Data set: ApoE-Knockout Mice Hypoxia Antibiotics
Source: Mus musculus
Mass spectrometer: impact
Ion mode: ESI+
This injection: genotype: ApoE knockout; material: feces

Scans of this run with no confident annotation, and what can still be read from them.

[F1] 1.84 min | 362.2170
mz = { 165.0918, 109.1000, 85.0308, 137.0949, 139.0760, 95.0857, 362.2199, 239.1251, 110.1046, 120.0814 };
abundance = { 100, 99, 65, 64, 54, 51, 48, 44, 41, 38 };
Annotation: Probably CAR 10:1;O3, C17H31NO7, as [M+H]+. This scan alone may not settle the call.

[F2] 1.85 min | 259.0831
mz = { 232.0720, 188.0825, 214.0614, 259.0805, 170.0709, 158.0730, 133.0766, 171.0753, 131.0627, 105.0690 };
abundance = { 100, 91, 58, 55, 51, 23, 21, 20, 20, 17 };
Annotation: Tentative composition C12H11N4O3+. This scan alone may not settle the call.
Ranked candidates for C12H10N4O3 [M+H]+: 11-hydroxylumichrome, Cc1cc2nc3[nH]c(=O)[nH]c(=O)c3nc2cc1CO: 0.35; something else: 0.65

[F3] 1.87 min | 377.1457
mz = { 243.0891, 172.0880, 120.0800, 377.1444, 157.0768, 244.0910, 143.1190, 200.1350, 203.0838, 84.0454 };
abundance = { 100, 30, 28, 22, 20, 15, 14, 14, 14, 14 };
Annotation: [M+H]+ of C17H20N4O6; best candidate, uncertain: Riboflavin, Cc1cc2nc3c(=O)[nH]c(=O)nc-3n(CC(O)C(O)C(O)CO)c2cc1C. Likely class: Pteridines and derivatives.
Ranked candidates for C17H20N4O6 [M+H]+: Riboflavin, Cc1cc2nc3c(=O)[nH]c(=O)nc-3n(CC(O)C(O)C(O)CO)c2cc1C: 0.58; Cc1ccc2c(nc3c(=O)[nH]c(=O)nc-3n2CC(O)C(O)C(O)CO)c1C: 0.08; Cc1cc2nc3[nH]c(=O)n(CC(O)C(O)C(O)CO)c(=O)c3nc2cc1C: 0.03; something else: 0.31

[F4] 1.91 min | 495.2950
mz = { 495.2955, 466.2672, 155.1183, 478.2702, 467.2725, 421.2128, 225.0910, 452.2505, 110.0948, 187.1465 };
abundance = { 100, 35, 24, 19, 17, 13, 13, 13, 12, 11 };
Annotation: Ion C28H39N4O4+, likely [M+H]+ of C28H38N4O4; structure open.
Ranked candidates for C28H38N4O4 [M+H]+: O=C1CC2NCCCNCCCCN(CCCN1)C(=O)CCc1ccc(O)c(c1)Oc1ccc2cc1 (in silico): 0.14; O=C1CC2NCCCNCCCCN(CCCN1)C(=O)C(Cc1ccc(O)cc1)c1cc2ccc1O (in silico): 0.03; something else: 0.83

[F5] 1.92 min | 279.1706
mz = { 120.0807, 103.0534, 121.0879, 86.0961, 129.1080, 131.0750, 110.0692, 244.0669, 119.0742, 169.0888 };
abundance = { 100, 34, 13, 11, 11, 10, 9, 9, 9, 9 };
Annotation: Tentatively Phenylalanylisoleucine, CCC(C)C(NC(=O)C(N)Cc1ccccc1)C(=O)O or a related isomer (C15H22N2O3, [M+H]+). Likely class: Carboxylic acids and derivatives.
Ranked candidates for C15H22N2O3 [M+H]+: Phenylalanylisoleucine, CCC(C)C(NC(=O)C(N)Cc1ccccc1)C(=O)O: 0.05; H-Phe-Leu-OH, CC(C)CC(NC(=O)C(N)Cc1ccccc1)C(=O)O: 0.05; something else: 0.90

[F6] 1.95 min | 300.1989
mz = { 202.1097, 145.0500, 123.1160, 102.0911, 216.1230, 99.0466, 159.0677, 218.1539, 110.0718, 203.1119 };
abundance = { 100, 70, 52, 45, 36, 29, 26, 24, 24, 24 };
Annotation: Tentative composition C12H30NO7+. This spectrum alone may not be enough to confirm it.

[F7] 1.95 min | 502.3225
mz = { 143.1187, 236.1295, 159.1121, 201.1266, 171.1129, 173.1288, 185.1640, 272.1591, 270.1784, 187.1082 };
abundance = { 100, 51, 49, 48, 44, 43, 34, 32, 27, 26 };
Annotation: Tentative composition C23H44N5O7+. This scan alone may not settle the call.

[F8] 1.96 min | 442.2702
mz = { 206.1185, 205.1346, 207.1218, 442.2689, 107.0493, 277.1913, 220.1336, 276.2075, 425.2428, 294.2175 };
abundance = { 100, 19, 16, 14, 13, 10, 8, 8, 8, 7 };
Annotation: Ion C25H36N3O4+, likely [M+H]+ of C25H35N3O4; structure open. Likely class: Phenols.
Ranked candidates for C25H35N3O4 [M+H]+: NCCCCN(CCCNC(=O)CCc1ccc(O)cc1)C(=O)CCc1ccc(O)cc1 (in silico): 0.11; O=C(CCc1ccc(O)cc1)NCCCCNCCCNC(=O)CCc1ccc(O)cc1 (in silico): 0.05; something else: 0.84

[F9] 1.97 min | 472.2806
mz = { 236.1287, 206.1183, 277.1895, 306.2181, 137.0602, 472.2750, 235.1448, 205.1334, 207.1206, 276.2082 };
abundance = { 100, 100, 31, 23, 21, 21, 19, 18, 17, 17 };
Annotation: Tentative composition C26H38N3O5+.
Ranked candidates for C26H37N3O5 [M+H]+: COc1cc(CCC(=O)NCCCN(CCCCN)C(=O)CCc2ccc(O)cc2)ccc1O (in silico): 0.07; COc1cc(CCC(=O)NCCCCNCCCNC(=O)CCc2ccc(O)cc2)ccc1O (in silico): 0.03; something else: 0.90

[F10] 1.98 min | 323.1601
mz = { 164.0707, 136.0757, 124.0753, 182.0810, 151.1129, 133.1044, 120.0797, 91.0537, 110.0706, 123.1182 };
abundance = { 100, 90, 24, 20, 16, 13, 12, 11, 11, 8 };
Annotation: Ion C16H23N2O5+, likely [M+H]+ of C16H22N2O5; structure open. This scan alone may not settle the call.

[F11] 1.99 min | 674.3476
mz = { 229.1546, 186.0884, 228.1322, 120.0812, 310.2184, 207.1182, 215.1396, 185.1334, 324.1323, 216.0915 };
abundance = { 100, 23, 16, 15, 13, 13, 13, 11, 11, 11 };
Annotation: Fragments with one fitting formula: 120.0812 C8H10N+.

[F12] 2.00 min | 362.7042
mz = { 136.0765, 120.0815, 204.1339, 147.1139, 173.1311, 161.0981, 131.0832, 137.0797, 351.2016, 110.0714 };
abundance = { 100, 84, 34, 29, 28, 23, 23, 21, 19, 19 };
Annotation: Fragments with one fitting formula: 120.0815 C8H10N+. Often a marker: 120.0815 (phenylalanine immonium); isomers are possible.

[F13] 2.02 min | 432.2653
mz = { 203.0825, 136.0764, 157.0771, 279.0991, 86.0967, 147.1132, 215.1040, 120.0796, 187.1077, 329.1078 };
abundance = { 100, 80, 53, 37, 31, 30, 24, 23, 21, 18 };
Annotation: Fragments with one fitting formula: 86.0967 C5H12N+. Often a marker: 86.0967 (leucine or isoleucine immonium); isomers are possible.

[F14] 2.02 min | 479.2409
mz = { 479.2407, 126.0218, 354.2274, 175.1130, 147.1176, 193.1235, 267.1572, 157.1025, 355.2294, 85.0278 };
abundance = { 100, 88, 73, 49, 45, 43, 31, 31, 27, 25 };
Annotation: Fragments with one fitting formula: 157.1025 C12H13+, 147.1176 C11H15+.

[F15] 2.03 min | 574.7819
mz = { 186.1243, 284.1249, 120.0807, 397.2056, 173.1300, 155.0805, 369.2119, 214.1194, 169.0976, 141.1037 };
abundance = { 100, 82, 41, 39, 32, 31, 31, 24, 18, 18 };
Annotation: Fragments with one fitting formula: 141.1037 C7H13N2O+.
